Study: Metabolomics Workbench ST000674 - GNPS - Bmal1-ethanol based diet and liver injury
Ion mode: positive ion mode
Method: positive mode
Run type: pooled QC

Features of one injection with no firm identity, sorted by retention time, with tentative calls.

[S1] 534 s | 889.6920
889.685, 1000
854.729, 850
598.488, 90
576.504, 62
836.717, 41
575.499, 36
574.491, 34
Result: Ion formula probably C55H94NaO7+. This ion alone may not settle the call.

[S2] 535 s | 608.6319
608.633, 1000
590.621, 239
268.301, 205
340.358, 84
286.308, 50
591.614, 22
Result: Ion C40H82NO2+, likely [M+H]+ of C40H81NO2; structure open. Likely class: Fatty Acyls. Estimated probability 1.00.
Structure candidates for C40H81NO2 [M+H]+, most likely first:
- N-[(2S,3R)-3-hydroxyoctadecan-2-yl]docosanamide, CCCCCCCCCCCCCCCCCCCCCC(=O)NC(C)C(O)CCCCCCCCCCCCCCC 0.30
- CCCCCCCCCCCCCCCCCCCCCC(=O)NC(CO)CCCCCCCCCCCCCCCC (in silico) 0.05
- other 0.65
Fragment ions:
- 268.301 C18H38N+
- 340.358 C22H46NO+
- 608.633 C40H82NO2+ (precursor)

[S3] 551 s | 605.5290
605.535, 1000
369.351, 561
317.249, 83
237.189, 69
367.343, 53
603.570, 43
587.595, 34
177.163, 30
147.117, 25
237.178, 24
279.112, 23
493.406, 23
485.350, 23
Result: Ranked ion formulas (unconfirmed): C42H69O2+, score 0.30. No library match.

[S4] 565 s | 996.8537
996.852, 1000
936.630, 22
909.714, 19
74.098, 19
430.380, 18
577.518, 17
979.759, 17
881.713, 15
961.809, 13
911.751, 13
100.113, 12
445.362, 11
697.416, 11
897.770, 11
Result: Low-mass fragments fit 100.113 C6H14N+. No formula scored well. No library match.

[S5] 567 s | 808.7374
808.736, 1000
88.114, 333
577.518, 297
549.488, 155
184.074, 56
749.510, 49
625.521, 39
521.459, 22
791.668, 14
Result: Composition C50H98NO6+; not identified further. Likely class: Glycerolipids. Estimated probability 0.96.
Fragment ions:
- 184.074 C9H12O4+•
- 521.459 C33H61O4+
- 549.488 C35H65O4+
- 577.518 C37H69O4+
- 808.736 C50H98NO6+ (precursor)

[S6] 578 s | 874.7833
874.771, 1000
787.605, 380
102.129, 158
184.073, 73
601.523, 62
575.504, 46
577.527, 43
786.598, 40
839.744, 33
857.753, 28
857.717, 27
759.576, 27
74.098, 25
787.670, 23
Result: Ion formula probably C55H104NO6+. A better scan would help confirm this.

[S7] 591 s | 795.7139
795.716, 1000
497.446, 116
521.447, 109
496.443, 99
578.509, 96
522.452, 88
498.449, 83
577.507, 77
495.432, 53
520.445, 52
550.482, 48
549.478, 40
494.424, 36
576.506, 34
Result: Ion formula probably C48H95N2O6+. This ion alone may not settle the call.

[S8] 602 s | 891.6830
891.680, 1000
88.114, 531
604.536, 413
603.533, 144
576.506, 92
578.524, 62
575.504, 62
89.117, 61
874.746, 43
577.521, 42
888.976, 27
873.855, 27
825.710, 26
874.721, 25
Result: Composition C55H96KO6+; not identified further. This ion alone may not settle the call.

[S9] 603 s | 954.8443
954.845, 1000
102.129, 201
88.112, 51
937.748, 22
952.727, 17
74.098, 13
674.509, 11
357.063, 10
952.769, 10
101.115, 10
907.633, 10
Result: Ion formula probably C61H112NO6+. A better scan would help confirm this. Estimated probability 0.75.

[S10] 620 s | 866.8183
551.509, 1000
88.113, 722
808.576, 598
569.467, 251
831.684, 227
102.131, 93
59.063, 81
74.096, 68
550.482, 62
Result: Ion formula probably C54H108NO6+.

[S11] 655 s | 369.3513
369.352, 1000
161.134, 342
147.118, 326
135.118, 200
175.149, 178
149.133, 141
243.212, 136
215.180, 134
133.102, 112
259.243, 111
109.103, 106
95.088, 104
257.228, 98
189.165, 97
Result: No formula scored well. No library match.

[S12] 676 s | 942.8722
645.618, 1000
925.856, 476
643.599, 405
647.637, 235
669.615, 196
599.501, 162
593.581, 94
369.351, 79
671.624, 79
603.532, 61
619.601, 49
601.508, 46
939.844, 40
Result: Ion formula probably C61H114NO5+. The selected precursor is its M+2 isotope peak. Estimated probability 0.55.

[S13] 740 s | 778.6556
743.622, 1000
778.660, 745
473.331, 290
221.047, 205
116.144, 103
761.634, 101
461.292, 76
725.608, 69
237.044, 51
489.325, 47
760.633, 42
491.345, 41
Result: Mass differences fit H2O + NH3 to 743.622. Low-mass fragments fit 116.144 C7H18N+. No formula scored well. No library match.

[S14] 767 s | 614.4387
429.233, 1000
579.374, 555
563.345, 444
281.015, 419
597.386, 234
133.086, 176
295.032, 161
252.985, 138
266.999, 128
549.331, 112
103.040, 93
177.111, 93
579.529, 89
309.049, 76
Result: Low-mass fragments fit 133.086 C6H13O3+. No formula scored well. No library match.

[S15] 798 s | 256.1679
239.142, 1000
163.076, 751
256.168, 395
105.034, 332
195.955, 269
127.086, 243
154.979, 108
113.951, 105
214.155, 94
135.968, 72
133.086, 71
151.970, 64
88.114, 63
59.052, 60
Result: Mass differences fit NH3 to 239.142. No formula scored well. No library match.

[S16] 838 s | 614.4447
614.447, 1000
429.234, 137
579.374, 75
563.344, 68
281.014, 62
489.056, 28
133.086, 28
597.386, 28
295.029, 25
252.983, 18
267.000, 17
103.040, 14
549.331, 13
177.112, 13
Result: Tentatively CCCCCCCCCCCCOCCOCCOCCOCCOCCOCCOCCOCCOCC(=O)O or a related isomer (C30H60O11, [M+NH4]+).

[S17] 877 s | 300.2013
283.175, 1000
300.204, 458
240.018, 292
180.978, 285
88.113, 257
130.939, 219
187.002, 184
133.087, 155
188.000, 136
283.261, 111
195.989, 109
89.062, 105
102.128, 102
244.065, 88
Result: Ion formula probably C12H30NO7+. This spectrum alone may not be enough to confirm it.

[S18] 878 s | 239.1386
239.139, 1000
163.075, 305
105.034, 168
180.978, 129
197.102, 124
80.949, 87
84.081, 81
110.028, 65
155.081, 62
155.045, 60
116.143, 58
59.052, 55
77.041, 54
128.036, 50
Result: Low-mass fragments fit 155.045 C6H7N2O3+, 84.081 C5H10N+. No formula scored well. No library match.

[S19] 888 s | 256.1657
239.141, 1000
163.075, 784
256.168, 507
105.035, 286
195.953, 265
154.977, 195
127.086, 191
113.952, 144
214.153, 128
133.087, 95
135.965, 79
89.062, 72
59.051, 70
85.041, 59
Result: Mass differences fit NH3 to 239.141. Low-mass fragments fit 133.087 C6H13O3+. No formula scored well. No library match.

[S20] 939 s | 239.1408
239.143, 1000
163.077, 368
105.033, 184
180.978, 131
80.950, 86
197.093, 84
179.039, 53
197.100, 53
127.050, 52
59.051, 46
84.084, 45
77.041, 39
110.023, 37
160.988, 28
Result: No formula scored well. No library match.

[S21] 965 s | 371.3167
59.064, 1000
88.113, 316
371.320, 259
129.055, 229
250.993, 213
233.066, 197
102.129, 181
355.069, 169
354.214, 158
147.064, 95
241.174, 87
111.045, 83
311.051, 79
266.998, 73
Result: Low-mass fragments fit 129.055 C6H9O3+, 111.045 C6H7O2+, 102.129 C6H16N+. No formula scored well. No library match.

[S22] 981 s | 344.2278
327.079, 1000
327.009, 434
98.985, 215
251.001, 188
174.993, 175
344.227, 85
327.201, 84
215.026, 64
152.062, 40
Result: Ion formula probably C14H34NO8+. This spectrum alone may not be enough to confirm it. Much of the strong signal is not assigned to this ion.

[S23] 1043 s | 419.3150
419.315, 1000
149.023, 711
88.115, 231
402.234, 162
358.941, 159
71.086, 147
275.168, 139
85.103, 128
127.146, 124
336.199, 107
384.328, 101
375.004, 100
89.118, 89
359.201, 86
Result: Tentatively Diisononyl phthalate, CC(C)CCCCCCOC(=O)c1ccccc1C(=O)OCCCCCCC(C)C or a related isomer (C26H42O4, [M+H]+).

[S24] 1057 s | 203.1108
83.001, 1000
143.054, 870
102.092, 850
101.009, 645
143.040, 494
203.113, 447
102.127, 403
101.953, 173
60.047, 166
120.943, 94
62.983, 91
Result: No formula scored well. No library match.

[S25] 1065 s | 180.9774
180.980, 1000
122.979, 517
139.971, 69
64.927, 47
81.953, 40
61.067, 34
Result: Reads as inorganic or metal-containing ion. Estimated probability 0.65.

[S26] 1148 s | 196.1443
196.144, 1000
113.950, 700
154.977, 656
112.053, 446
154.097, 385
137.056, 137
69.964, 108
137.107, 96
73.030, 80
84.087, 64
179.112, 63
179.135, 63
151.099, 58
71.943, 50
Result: Ion formula probably C10H18N3O+. This ion alone may not settle the call.
